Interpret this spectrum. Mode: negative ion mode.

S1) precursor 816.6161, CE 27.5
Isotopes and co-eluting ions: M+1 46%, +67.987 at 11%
279.2336=100.0(C18H31O2-)  91.9742=25.1  91.9795=8.7  756.5876=8.3  59.9052=4.6
Interpretation: Ion C45H87NO9P-, likely [M+HCOO]- of C44H86NO7P; structure open. A better scan would help confirm this. Confidence 0.89. tR 12.8 min.

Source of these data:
Instrument: Thermo Q Exactive Orbitrap
Run type: pooled QC
Sample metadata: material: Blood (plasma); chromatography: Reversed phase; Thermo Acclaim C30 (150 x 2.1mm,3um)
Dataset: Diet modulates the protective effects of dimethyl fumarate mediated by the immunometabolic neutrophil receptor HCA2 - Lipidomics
